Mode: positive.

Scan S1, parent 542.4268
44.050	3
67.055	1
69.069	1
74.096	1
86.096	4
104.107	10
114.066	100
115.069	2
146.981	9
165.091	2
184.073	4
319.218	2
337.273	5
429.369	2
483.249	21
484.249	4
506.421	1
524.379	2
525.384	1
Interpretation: Ranked ion formulas (unconfirmed): C28H56N5O5+ (58% of fragment height). By mass alone: 114.066 C4H8N3O+, 104.107 C5H14NO+.

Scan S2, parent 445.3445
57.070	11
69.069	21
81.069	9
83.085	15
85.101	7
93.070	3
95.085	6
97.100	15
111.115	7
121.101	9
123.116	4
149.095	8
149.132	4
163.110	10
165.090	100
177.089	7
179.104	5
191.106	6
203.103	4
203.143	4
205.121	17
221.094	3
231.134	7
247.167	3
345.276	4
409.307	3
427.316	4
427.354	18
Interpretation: By mass alone: 121.101 C9H13+, 95.085 C7H11+, 85.101 C6H13+, 83.085 C6H11+, 81.069 C6H9+, 69.069 C5H9+, 57.070 C4H9+.

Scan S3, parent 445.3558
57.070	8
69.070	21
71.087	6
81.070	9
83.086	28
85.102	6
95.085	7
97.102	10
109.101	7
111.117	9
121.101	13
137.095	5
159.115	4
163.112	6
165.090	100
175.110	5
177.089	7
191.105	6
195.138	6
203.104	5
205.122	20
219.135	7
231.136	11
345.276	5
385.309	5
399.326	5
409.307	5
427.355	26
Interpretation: By mass alone: 163.112 C11H15O+, 121.101 C9H13+, 111.117 C8H15+, 109.101 C8H13+, 83.086 C6H11+, 81.070 C6H9+, 69.070 C5H9+, 57.070 C4H9+.

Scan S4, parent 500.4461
57.071	2
72.081	100	C4H10N+
73.085	2
83.085	1
95.085	2
109.101	1
125.097	1
125.133	2
137.134	1
165.091	76	C10H13O2+
166.093	2
184.073	2
277.088	2
359.255	2
405.297	1
429.370	3
447.352	1
457.235	2
464.290	1
500.446	7	precursor
Interpretation: [M+H]+ of C33H57NO2; a weak lead is Cc1c(C)c2c(c(CN3CCCC3)c1O)CCC(C)(CCCC(C)CCCC(C)CCCC(C)C)O2 or something close to it. Class: Prenol lipids. (p = 0.50).
Possible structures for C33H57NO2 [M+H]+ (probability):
- Cc1c(C)c2c(c(CN3CCCC3)c1O)CCC(C)(CCCC(C)CCCC(C)CCCC(C)C)O2: 37%
- Cc1c(C)c2c(c(C)c1O)CCC(C)(CCCC(C)CCCC(C)CCCC(C)CN1CCCC1)O2 (in silico): 6%
- other: 57%

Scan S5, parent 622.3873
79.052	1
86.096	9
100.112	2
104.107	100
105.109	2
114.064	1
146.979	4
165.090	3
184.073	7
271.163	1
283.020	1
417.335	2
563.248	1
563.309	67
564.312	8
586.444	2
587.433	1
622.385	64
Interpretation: By mass alone: 104.107 C5H14NO+, 86.096 C5H12N+. Possible markers: 104.107 (choline).

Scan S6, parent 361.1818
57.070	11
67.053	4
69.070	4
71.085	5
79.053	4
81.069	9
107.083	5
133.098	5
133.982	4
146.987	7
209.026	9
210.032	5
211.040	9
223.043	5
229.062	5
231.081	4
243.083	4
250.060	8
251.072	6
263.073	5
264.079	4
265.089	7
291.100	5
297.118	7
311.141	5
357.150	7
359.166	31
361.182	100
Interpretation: By mass alone: 81.069 C6H9+, 71.085 C5H11+, 69.070 C5H9+, 57.070 C4H9+.

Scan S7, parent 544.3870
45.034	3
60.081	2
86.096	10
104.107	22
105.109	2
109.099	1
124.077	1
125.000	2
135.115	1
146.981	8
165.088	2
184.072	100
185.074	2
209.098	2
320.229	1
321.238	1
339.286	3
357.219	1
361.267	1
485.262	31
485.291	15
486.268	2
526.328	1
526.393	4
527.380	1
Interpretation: By mass alone: 104.107 C5H14NO+, 86.096 C5H12N+. Possible markers: 104.107 (choline).

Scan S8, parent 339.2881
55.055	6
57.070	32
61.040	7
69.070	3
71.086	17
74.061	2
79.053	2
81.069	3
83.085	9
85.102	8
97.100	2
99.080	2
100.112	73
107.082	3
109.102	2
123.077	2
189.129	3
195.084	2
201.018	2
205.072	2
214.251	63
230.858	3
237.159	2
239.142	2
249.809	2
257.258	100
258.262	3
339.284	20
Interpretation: By mass alone: 100.112 C6H14N+, 85.102 C6H13+, 83.085 C6H11+, 57.070 C4H9+.

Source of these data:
Source: Homo sapiens
Mass spectrometer: 6545 Q-TOF LC/MS
Study: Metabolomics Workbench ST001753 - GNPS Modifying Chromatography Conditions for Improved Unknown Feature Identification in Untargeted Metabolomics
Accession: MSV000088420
